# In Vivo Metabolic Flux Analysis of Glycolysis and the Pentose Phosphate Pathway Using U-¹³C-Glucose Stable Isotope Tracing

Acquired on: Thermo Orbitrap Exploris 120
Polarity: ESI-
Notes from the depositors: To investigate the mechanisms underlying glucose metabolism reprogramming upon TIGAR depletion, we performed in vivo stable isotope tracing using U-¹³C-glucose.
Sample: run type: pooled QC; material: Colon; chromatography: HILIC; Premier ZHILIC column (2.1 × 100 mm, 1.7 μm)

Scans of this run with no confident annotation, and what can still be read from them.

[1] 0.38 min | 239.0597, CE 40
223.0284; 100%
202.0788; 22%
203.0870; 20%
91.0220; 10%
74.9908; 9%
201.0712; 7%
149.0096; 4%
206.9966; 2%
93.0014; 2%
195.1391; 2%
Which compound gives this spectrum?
Tentative formulas, best first: C8H15O6S- 0.57. If right, neutral C8H16O6S, [M-H]-.

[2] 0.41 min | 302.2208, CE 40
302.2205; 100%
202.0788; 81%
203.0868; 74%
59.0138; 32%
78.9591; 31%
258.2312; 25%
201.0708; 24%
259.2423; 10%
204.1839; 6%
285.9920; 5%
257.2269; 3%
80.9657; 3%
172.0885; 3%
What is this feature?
Mass differences fit CO2 to 258.2312. Best ion formula, uncertain: C20H29O2-. What was isolated is the M+1 isotope of that ion.

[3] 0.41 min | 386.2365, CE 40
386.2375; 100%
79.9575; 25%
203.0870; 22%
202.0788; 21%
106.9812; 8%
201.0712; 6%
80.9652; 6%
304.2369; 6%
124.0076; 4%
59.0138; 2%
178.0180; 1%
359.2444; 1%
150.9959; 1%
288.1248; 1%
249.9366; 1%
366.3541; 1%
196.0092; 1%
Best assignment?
Low-mass fragments fit 59.0138 C2H3O2-. Tentative formulas, best first: C20H36NO4S- 0.81. If right, neutral C20H37NO4S, [M-H]-.

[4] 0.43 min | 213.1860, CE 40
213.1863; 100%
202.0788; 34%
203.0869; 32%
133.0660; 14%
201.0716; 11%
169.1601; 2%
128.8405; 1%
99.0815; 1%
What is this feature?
Best ion formula, uncertain: C13H25O2-.

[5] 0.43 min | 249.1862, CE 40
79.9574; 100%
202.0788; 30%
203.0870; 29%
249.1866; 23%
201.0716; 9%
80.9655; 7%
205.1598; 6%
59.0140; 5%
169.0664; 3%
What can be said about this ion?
The ion is C16H25O2-. Much of the strong signal is not assigned to this ion.

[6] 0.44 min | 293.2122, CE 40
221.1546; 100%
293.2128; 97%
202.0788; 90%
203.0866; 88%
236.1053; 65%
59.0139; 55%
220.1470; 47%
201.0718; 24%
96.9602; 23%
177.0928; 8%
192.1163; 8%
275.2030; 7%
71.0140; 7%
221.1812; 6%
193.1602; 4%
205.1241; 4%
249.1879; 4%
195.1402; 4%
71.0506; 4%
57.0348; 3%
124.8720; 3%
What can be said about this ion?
Ion C18H29O3-, likely [M-H]- of C18H30O3; structure open.

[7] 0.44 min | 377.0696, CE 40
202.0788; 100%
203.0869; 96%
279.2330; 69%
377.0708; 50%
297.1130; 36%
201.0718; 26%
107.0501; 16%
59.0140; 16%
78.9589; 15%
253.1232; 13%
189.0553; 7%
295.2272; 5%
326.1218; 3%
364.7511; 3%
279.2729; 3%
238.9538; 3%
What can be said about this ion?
Mass differences fit SO3 to 297.1130. Low-mass fragments fit 107.0501 C7H7O-, 59.0140 C2H3O2-.

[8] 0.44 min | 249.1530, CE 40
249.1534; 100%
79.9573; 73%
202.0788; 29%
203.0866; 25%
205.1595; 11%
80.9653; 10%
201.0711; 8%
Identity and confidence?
[M-H]- of C12H26O3S; probably 1-dodecanesulfonic acid, CCCCCCCCCCCCS(=O)(=O)O or a near isomer. (p = 0.82)
